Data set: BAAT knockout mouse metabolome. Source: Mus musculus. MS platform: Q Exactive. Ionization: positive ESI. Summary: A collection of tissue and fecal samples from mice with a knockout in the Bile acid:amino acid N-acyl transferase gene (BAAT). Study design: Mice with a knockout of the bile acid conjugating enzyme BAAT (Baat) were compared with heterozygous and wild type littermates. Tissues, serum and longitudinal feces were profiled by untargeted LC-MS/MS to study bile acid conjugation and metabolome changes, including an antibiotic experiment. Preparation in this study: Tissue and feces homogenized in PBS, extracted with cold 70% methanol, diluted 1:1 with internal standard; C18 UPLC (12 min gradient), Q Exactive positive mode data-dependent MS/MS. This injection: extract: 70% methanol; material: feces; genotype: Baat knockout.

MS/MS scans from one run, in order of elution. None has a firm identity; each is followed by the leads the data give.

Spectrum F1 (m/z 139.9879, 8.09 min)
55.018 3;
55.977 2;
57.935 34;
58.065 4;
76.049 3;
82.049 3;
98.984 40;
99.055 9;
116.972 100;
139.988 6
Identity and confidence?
Reads as inorganic or metal-containing ion.

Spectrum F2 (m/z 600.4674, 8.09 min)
54.954 4;
87.044 8 [C4H7O2+];
89.060 100 [C4H9O2+];
91.059 10;
104.101 4;
133.086 51 [C6H13O3+];
138.088 4;
177.112 29 [C8H17O4+];
221.138 6 [C10H21O5+];
302.829 5;
330.714 6;
415.253 34 [C18H39O10+]
Identity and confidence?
[M+NH4]+ of C30H62O10; probably Polidocanol, CCCCCCCCCCCCOCCOCCOCCOCCOCCOCCOCCOCCOCCO or a near isomer.
Candidates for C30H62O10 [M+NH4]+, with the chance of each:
Polidocanol, CCCCCCCCCCCCOCCOCCOCCOCCOCCOCCOCCOCCOCCO, p=84%
something else, p=16%

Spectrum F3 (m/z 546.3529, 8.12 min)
55.054 2;
57.070 4 [C4H9+];
60.081 3;
67.054 2;
71.073 4;
71.085 4;
81.070 2;
85.101 3;
86.096 22 [C5H12N+];
95.085 2;
104.107 100 [C5H14NO+];
109.100 2;
146.982 9 [C2H5NaO4P+];
177.916 2;
184.073 5;
300.271 2;
341.304 6 [C21H41O3+];
348.324 2;
360.354 2;
378.420 2;
487.279 42 [C23H45NaO7P+ (loss of C3H9N)];
546.353 31 [C26H54NNaO7P+ (precursor)]
What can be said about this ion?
Ion C26H54NNaO7P+, likely [M+Na]+ of C26H54NO7P; structure open. Likely class: Glycerophospholipids.

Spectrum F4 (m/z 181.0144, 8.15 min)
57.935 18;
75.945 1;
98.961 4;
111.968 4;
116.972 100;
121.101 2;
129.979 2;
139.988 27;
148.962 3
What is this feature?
Reads as inorganic or metal-containing ion.

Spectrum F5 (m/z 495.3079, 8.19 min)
55.055 4 [C4H7+];
57.034 9 [C3H5O+];
57.070 2;
67.054 8 [C5H7+];
69.070 6 [C5H9+];
75.044 2;
79.054 2;
81.070 13 [C6H9+];
83.085 4 [C6H11+];
93.070 2;
95.085 10 [C7H11+];
97.101 5 [C7H13+];
98.984 100 [H4O4P+];
104.107 3;
109.101 6 [C8H13+];
116.995 3;
123.117 2;
155.010 88 [C3H8O5P+];
173.021 18 [C3H10O6P+];
184.073 3;
229.047 18 [C6H14O7P+];
247.058 3
Annotation?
Ion C24H48O8P+, likely [M+H]+ of C24H47O8P; structure open. Likely class: Glycerophospholipids.

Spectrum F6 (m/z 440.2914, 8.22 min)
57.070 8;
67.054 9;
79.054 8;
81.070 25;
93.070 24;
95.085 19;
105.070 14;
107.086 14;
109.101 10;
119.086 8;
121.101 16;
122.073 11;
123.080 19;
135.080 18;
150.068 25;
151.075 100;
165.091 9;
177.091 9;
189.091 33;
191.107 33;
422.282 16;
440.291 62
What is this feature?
Losses from the precursor: H2O to 422.282. Tentative formulas, best first: C24H43NO4P+ (100% of fragment height); C26H38N3O3+ (95% of fragment height). The first would be C24H42NO4P as [M+H]+. If C24H43NO4P+: main product ions: 422.282 C24H41NO3P+, 135.080 C9H11O+, 123.080 C8H11O+, 121.101 C9H13+, 119.086 C9H11+, 109.101 C8H13+, 107.086 C8H11+, 105.070 C8H9+, 95.085 C7H11+, 93.070 C7H9+, 81.070 C6H9+, 79.054 C6H7+, 67.054 C5H7+, 57.070 C4H9+.

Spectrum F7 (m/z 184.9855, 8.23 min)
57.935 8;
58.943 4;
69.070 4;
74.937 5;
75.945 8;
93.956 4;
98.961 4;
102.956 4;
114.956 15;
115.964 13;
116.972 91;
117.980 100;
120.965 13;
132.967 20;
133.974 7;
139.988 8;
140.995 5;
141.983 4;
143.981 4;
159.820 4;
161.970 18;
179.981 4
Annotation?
Reads as inorganic or metal-containing ion.

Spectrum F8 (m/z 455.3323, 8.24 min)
69.070 3 [C5H9+];
81.070 4 [C6H9+];
95.085 5 [C7H11+];
97.101 3 [C7H13+];
98.984 11;
109.101 3 [C8H13+];
115.037 16 [C3H8NaO3+];
155.010 11;
164.805 3;
195.973 2;
229.046 4;
288.963 2;
360.314 3;
455.333 100 [C24H48NaO6+ (precursor)]
What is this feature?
Tentative composition C24H48NaO6+.
